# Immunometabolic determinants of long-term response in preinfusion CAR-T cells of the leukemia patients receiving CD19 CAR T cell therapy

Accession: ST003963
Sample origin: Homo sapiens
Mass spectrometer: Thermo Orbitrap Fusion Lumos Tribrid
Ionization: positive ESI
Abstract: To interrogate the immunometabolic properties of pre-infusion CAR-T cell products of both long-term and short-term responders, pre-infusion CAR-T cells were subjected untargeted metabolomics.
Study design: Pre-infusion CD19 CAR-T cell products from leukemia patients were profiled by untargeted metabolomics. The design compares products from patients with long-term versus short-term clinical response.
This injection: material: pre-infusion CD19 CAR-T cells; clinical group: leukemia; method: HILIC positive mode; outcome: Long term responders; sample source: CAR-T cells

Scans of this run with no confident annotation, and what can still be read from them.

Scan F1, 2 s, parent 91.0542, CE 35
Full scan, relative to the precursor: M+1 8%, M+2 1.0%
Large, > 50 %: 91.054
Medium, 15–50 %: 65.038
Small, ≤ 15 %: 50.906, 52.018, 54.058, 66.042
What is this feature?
Tentative composition C7H7+. A better scan would help confirm this.

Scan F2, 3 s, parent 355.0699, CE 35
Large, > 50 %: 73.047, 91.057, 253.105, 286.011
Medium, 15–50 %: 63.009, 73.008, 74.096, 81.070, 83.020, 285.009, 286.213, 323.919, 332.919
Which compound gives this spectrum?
Reads as siloxane background ion. A better scan would help confirm this. Estimated probability 0.93.

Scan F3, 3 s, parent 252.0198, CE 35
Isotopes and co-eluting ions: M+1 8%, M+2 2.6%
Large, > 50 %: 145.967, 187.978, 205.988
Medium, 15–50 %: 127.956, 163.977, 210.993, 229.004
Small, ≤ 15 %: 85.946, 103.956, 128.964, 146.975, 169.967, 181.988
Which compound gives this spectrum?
Reads as inorganic or metal-containing ion. Estimated probability 0.80.

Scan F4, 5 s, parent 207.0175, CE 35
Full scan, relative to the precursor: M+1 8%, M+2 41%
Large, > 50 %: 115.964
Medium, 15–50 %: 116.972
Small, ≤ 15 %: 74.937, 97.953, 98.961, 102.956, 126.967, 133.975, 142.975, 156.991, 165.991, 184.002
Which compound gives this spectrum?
Reads as inorganic or metal-containing ion. Estimated probability 0.80.

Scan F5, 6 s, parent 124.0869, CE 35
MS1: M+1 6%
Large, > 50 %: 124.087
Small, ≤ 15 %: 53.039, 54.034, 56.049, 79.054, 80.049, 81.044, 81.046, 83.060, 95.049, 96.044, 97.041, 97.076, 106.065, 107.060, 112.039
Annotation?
The ion is C6H10N3+.

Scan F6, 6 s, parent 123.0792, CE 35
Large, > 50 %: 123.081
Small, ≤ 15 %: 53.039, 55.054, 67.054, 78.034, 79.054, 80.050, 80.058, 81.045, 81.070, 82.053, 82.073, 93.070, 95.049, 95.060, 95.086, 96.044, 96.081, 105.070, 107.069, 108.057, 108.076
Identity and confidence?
Tentative composition C8H11O+.

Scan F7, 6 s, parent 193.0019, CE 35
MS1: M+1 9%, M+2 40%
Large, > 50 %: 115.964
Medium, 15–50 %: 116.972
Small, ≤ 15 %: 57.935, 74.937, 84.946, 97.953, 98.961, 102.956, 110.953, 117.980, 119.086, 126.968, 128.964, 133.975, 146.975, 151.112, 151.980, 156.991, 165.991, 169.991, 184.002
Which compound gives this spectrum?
Reads as inorganic or metal-containing ion. Estimated probability 0.80.

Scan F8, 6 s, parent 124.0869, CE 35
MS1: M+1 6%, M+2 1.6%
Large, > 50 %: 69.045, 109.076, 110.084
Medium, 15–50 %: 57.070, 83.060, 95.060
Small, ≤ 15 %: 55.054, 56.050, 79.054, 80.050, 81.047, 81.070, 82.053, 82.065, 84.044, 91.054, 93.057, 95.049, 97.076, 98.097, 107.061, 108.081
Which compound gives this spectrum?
The ion is C6H10N3+.
